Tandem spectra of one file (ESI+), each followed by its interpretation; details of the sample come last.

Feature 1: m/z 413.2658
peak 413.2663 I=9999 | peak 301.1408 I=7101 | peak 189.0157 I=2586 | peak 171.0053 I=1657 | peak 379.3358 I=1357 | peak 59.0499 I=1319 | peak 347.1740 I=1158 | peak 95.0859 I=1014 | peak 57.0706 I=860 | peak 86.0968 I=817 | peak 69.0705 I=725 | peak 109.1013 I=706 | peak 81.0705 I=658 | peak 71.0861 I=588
Fragments with one fitting formula: 109.1013 C8H13+, 95.0859 C7H11+, 86.0968 C5H12N+, 81.0705 C6H9+, 71.0861 C5H11+, 69.0705 C5H9+. No confident formula. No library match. Eluted at 53.5 min.

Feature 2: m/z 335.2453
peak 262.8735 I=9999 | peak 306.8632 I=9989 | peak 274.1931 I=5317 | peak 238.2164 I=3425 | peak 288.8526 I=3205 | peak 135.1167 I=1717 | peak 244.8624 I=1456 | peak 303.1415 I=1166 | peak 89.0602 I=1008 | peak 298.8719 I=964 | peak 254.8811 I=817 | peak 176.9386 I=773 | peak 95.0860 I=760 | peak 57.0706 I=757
Fragments with one fitting formula: 135.1167 C10H15+, 95.0860 C7H11+, 89.0602 C4H9O2+. No confident formula. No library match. Eluted at 53.5 min.

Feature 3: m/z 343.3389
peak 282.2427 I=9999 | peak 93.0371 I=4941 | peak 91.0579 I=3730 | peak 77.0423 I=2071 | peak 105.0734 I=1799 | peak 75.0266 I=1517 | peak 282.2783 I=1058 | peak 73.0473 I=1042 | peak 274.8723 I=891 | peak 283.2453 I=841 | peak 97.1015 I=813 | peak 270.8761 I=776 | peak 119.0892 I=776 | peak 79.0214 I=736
Fragments with one fitting formula: 97.1015 C7H13+. No confident formula. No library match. Eluted at 53.5 min.

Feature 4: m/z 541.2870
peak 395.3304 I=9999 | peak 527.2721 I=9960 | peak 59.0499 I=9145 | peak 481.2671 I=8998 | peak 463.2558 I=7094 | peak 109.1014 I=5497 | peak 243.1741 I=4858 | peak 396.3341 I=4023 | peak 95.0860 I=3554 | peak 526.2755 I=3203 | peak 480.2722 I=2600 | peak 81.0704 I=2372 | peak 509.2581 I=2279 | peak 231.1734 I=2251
Neutral losses: C2H4O2 to 481.2671. Fragments with one fitting formula: 109.1014 C8H13+, 95.0860 C7H11+, 81.0704 C6H9+. No confident formula. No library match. Eluted at 53.5 min.

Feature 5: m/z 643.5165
peak 500.4825 I=9999 = C34H62NO+ (C2H10NO4P lost) | peak 262.2528 I=5678 = C18H32N+ | peak 518.4935 I=2524 = C34H64NO2+ (C2H8NO3P lost) | peak 280.2625 I=2097 | peak 501.4845 I=1443 | peak 81.0703 I=1042 = C6H9+ | peak 95.0861 I=995 = C7H11+ | peak 66.9961 I=946 | peak 67.0549 I=707 = C5H7+ | peak 59.0499 I=697 = C3H7O+ | peak 109.1015 I=568 = C8H13+ | peak 263.2567 I=479 | peak 519.4986 I=455 | peak 90.9771 I=437
[M+H]+ of C36H71N2O5P; a weak lead is CCCCCCCCCC=CCCC=CC(O)C(COP(=O)(O)CCN)NC(=O)CCCCCCCCCCCCCCC or something close to it. (p = 0.52). Eluted at 53.5 min.
Candidates for C36H71N2O5P [M+H]+, with the chance of each: CCCCCCCCCC=CCCC=CC(O)C(COP(=O)(O)CCN)NC(=O)CCCCCCCCCCCCCCC 0.38; none of these 0.62

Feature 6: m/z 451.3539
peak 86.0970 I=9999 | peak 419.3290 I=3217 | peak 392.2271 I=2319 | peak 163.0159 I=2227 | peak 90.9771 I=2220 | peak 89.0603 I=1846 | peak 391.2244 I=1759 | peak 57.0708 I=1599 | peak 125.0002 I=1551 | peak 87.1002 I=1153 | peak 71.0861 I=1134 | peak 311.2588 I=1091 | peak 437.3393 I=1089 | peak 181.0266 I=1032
Neutral losses: CH4O to 419.3290. Fragments with one fitting formula: 89.0603 C4H9O2+, 86.0970 C5H12N+, 71.0861 C5H11+. Candidate ion formulas, none certain: C26H47N2O4+, score 0.08. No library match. Eluted at 53.6 min.

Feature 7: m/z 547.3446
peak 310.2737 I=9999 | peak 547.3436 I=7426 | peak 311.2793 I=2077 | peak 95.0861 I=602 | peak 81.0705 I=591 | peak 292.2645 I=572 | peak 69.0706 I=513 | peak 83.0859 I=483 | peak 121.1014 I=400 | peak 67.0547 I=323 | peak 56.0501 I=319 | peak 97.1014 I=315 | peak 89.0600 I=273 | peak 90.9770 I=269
Best ion formula, uncertain: C26H52NaO10+. This ion alone may not settle the call. Eluted at 53.6 min.

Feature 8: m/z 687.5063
peak 546.4881 I=9999 = C35H64NO3+ (C2H8NO4P lost) | peak 310.2737 I=5566 | peak 547.4901 I=1484 | peak 292.2626 I=264 | peak 95.0858 I=215 | peak 311.2563 I=214 | peak 81.0703 I=184 | peak 184.0741 I=181 | peak 311.2796 I=168 | peak 97.1011 I=138 | peak 545.4590 I=119 | peak 237.2222 I=113 | peak 135.1163 I=111 | peak 69.0701 I=109
Best ion formula, uncertain: C37H72N2O7P+. (p = 0.69). Eluted at 53.6 min.

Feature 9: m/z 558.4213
peak 59.0499 I=9999 = C3H7O+ | peak 117.0914 I=3083 = C6H13O2+ | peak 362.7816 I=909 | peak 90.9771 I=428 | peak 57.0343 I=426 = C3H5O+ | peak 175.1331 I=391 | peak 115.0756 I=377 | peak 57.0706 I=319 | peak 89.0600 I=313 | peak 69.0705 I=276 | peak 71.0863 I=250 | peak 78.0720 I=238 | peak 149.0126 I=232 | peak 238.2817 I=227
[M+NH4]+ of C27H56O10; best candidate, uncertain: PPG (9), CC(O)COC(C)COC(C)COC(C)COC(C)COC(C)COC(C)COC(C)COC(C)CO. (p = 0.58). Eluted at 53.6 min.
Candidates for C27H56O10 [M+NH4]+, with the chance of each: PPG (9), CC(O)COC(C)COC(C)COC(C)COC(C)COC(C)COC(C)COC(C)COC(C)CO 0.58; none of these 0.42

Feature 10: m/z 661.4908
peak 520.4723 I=9999 = C33H62NO3+ (C2H8NO4P lost) | peak 284.2581 I=3000 | peak 521.4753 I=1361 | peak 282.2425 I=1023 | peak 310.2737 I=828 | peak 300.8687 I=342 | peak 519.4437 I=204 | peak 285.2640 I=200 | peak 95.0857 I=163 | peak 311.2541 I=157 | peak 266.2475 I=149 | peak 83.0860 I=143 | peak 121.1017 I=142 | peak 109.1015 I=130
Ion C35H70N2O7P+, likely [M+H]+ of C35H69N2O7P; structure open. (p = 0.84). Eluted at 53.6 min.

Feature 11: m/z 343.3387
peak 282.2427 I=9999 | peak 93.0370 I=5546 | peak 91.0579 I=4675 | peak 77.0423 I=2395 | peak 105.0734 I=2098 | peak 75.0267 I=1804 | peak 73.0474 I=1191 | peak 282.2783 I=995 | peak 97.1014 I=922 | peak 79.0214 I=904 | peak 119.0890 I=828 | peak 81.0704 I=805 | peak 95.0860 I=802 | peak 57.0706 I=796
Fragments with one fitting formula: 97.1014 C7H13+, 95.0860 C7H11+, 81.0704 C6H9+. No confident formula. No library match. Eluted at 53.6 min.

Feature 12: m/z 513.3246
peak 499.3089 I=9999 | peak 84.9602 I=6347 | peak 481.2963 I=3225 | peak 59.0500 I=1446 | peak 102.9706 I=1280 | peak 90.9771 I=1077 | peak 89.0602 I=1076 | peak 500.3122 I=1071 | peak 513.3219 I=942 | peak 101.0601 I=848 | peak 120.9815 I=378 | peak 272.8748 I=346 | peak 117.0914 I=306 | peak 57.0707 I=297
Fragments with one fitting formula: 101.0601 C5H9O2+, 89.0602 C4H9O2+. No confident formula. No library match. Eluted at 53.6 min.

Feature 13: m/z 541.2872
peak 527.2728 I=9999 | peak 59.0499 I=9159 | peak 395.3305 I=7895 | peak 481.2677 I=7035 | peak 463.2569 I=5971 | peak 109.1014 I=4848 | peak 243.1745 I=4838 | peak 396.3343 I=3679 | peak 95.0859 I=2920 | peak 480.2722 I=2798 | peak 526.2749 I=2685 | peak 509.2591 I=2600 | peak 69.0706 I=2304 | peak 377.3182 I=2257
Neutral losses: C2H4O2 to 481.2677. Fragments with one fitting formula: 109.1014 C8H13+, 95.0859 C7H11+, 69.0706 C5H9+. No confident formula. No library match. Eluted at 53.6 min.

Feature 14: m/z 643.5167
peak 500.4825 I=9999 = C34H62NO+ (C2H10NO4P lost) | peak 262.2527 I=5371 = C18H32N+ | peak 518.4926 I=2683 | peak 280.2630 I=1838 | peak 501.4846 I=1352 | peak 95.0859 I=1058 = C7H11+ | peak 109.1014 I=774 = C8H13+ | peak 81.0702 I=721 = C6H9+ | peak 67.0548 I=702 = C5H7+ | peak 256.2635 I=635 = C16H34NO+ | peak 59.0498 I=544 = C3H7O+ | peak 69.0704 I=442 = C5H9+ | peak 133.1011 I=399 | peak 83.0860 I=367
[M+H]+ of C36H71N2O5P; a weak lead is CCCCCCCCCC=CCCC=CC(O)C(COP(=O)(O)CCN)NC(=O)CCCCCCCCCCCCCCC or something close to it. (p = 0.52). Eluted at 53.6 min.
Candidates for C36H71N2O5P [M+H]+, with the chance of each: CCCCCCCCCC=CCCC=CC(O)C(COP(=O)(O)CCN)NC(=O)CCCCCCCCCCCCCCC 0.38; none of these 0.62

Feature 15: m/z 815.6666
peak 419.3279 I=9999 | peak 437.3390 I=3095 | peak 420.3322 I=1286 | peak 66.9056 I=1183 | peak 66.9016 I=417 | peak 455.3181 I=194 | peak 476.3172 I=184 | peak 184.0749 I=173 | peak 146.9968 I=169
Ion formula C56H88NaO2+; adduct and structure open. Eluted at 53.6 min.

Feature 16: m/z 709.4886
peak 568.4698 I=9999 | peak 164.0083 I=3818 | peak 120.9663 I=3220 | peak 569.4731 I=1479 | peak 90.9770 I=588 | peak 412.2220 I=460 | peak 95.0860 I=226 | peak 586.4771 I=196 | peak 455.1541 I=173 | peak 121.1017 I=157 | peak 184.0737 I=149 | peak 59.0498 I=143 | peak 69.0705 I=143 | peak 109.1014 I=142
Ion formula C37H71N2NaO7P+; adduct and structure open. Eluted at 53.7 min.

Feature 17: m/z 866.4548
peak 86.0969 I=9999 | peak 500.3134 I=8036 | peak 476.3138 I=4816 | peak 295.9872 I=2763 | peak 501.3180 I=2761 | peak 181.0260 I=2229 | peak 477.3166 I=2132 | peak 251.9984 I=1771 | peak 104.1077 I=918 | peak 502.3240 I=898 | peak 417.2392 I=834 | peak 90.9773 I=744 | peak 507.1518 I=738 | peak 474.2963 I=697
Fragments with one fitting formula: 104.1077 C5H14NO+, 86.0969 C5H12N+. No confident formula. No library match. Eluted at 53.7 min.

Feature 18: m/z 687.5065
peak 546.4881 I=9999 = C35H64NO3+ (C2H8NO4P lost) | peak 310.2737 I=5371 | peak 547.4894 I=1273 | peak 292.2637 I=249 | peak 311.2784 I=200 | peak 311.2559 I=183 | peak 81.0707 I=171 | peak 95.0855 I=139 | peak 66.9933 I=133 | peak 83.0857 I=121 | peak 184.0729 I=117 | peak 59.0496 I=114 | peak 56.0499 I=110 | peak 237.2208 I=110
Best ion formula, uncertain: C37H72N2O7P+. (p = 0.69). Eluted at 53.7 min.

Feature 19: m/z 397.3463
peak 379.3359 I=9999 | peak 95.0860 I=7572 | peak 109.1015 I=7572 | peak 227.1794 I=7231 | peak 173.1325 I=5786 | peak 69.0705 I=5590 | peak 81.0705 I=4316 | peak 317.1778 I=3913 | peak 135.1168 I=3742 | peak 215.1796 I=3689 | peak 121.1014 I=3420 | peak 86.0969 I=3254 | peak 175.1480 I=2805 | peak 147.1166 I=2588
Neutral losses: H2O to 379.3359. Fragments with one fitting formula: 173.1325 C13H17+, 135.1168 C10H15+, 121.1014 C9H13+, 109.1015 C8H13+, 95.0860 C7H11+, 86.0969 C5H12N+, 81.0705 C6H9+, 69.0705 C5H9+. No confident formula. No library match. Eluted at 53.7 min.

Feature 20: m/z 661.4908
peak 520.4725 I=9999 = C33H62NO3+ (C2H8NO4P lost) | peak 284.2582 I=3091 = C17H34NO2+ | peak 521.4759 I=1367 | peak 282.2427 I=1085 = C17H32NO2+ | peak 310.2736 I=798 | peak 300.8679 I=246 | peak 311.2537 I=195 | peak 519.4410 I=181 | peak 285.2658 I=181 | peak 95.0861 I=179 | peak 121.1013 I=131 | peak 266.2483 I=130 | peak 69.0704 I=127 | peak 81.0703 I=127
Ion C35H70N2O7P+, likely [M+H]+ of C35H69N2O7P; structure open. (p = 0.84). Eluted at 53.7 min.

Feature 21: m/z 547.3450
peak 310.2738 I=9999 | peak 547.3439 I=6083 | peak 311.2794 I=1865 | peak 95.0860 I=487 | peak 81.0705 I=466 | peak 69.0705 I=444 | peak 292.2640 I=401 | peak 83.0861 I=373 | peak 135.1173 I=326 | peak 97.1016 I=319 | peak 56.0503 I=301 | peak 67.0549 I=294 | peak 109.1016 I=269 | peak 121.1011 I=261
Ion formula C26H52NaO10+; adduct and structure open. This ion alone may not settle the call. Eluted at 53.7 min.

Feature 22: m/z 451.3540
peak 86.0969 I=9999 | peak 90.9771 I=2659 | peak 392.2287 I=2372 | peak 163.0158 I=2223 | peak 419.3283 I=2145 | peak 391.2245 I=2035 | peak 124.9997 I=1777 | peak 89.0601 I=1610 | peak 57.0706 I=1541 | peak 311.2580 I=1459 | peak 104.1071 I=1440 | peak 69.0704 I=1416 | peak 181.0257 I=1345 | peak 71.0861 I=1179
Neutral losses: CH4O to 419.3283. Fragments with one fitting formula: 104.1071 C5H14NO+, 89.0601 C4H9O2+, 86.0969 C5H12N+, 71.0861 C5H11+, 69.0704 C5H9+. No confident formula. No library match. Eluted at 53.7 min.

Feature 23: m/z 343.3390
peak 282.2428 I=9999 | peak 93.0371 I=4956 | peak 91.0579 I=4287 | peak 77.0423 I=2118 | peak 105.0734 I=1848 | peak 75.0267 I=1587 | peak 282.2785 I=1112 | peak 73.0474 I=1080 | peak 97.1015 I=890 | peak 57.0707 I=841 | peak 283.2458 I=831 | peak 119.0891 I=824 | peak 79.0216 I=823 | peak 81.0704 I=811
Fragments with one fitting formula: 97.1015 C7H13+, 81.0704 C6H9+. No confident formula. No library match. Eluted at 53.7 min.

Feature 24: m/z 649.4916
peak 508.4725 I=9999 = C32H62NO3+ (C2H8NO4P lost) | peak 284.2584 I=4047 = C17H34NO2+ | peak 509.4717 I=1445 | peak 270.2427 I=851 = C16H32NO2+ | peak 59.0498 I=714 = C3H7O+ | peak 95.0859 I=237 | peak 57.0708 I=233 | peak 285.2614 I=226 | peak 90.9775 I=226 | peak 169.9405 I=211 | peak 184.0733 I=208 | peak 121.1017 I=189 | peak 67.0549 I=180 | peak 218.8486 I=177
Best ion formula, uncertain: C34H70N2O7P+. (p = 0.68). Eluted at 53.7 min.

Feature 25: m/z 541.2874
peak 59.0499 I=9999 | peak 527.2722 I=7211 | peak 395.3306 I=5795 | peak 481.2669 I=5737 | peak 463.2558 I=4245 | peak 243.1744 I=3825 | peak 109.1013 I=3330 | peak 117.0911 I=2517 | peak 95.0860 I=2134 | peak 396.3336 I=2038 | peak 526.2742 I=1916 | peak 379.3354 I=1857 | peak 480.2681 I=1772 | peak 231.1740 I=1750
Neutral losses: C2H4O2 to 481.2669. Fragments with one fitting formula: 117.0911 C6H13O2+, 109.1013 C8H13+, 95.0860 C7H11+. No confident formula. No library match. Eluted at 53.7 min.

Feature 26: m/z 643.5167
peak 500.4824 I=9999 = C34H62NO+ (C2H10NO4P lost) | peak 262.2527 I=5219 | peak 518.4937 I=2739 = C34H64NO2+ (C2H8NO3P lost) | peak 280.2631 I=1821 | peak 501.4883 I=1525 | peak 95.0862 I=1001 = C7H11+ | peak 81.0704 I=991 = C6H9+ | peak 109.1014 I=785 = C8H13+ | peak 59.0498 I=724 = C3H7O+ | peak 67.0549 I=697 = C5H7+ | peak 256.2638 I=478 = C16H34NO+ | peak 69.0705 I=404 = C5H9+ | peak 519.4978 I=390 | peak 83.0863 I=386
[M+H]+ of C36H71N2O5P; a weak lead is CCCCCCCCCC=CCCC=CC(O)C(COP(=O)(O)CCN)NC(=O)CCCCCCCCCCCCCCC or something close to it. Class: Sphingolipids. (p = 0.52). Eluted at 53.7 min.
Candidates for C36H71N2O5P [M+H]+, with the chance of each: CCCCCCCCCC=CCCC=CC(O)C(COP(=O)(O)CCN)NC(=O)CCCCCCCCCCCCCCC 0.38; none of these 0.62

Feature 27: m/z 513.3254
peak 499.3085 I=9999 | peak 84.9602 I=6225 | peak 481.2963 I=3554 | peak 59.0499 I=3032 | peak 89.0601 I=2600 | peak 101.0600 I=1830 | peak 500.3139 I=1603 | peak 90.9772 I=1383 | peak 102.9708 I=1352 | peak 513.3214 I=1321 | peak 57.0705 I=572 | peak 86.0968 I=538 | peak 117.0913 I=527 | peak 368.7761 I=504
Fragments with one fitting formula: 117.0913 C6H13O2+, 101.0600 C5H9O2+, 89.0601 C4H9O2+, 86.0968 C5H12N+, 57.0705 C4H9+. No confident formula. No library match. Eluted at 53.7 min.

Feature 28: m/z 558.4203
peak 59.0499 I=9999 = C3H7O+ | peak 117.0911 I=3413 = C6H13O2+ | peak 57.0342 I=983 = C3H5O+ | peak 175.1329 I=453 = C9H19O3+ | peak 115.0757 I=441 = C6H11O2+ | peak 362.7810 I=441 | peak 500.3177 I=374 | peak 86.0970 I=324 | peak 104.1074 I=322 | peak 95.0858 I=321 | peak 89.0599 I=259 | peak 69.0706 I=234 | peak 411.2237 I=225 | peak 81.0703 I=225
[M+NH4]+ of C27H56O10; best candidate, uncertain: PPG (9), CC(O)COC(C)COC(C)COC(C)COC(C)COC(C)COC(C)COC(C)COC(C)CO. (p = 0.57). Eluted at 53.7 min.
Candidates for C27H56O10 [M+NH4]+, with the chance of each: PPG (9), CC(O)COC(C)COC(C)COC(C)COC(C)COC(C)COC(C)COC(C)COC(C)CO 0.57; none of these 0.43

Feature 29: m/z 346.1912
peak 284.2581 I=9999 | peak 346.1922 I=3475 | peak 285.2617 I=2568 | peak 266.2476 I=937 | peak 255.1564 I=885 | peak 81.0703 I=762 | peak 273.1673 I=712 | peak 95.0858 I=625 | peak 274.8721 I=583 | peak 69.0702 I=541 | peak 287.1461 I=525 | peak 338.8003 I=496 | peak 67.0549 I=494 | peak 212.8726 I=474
Fragments with one fitting formula: 95.0858 C7H11+, 81.0703 C6H9+, 69.0702 C5H9+. No confident formula. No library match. Eluted at 53.7 min.

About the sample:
Species: Bathymodiolus brooksi
MS platform: Q Exactive
Preparation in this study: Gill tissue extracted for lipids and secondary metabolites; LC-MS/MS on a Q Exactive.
Run details: material: gill tissue
Title: Bathymodiolus comp
Tags: metabolomics
Accession: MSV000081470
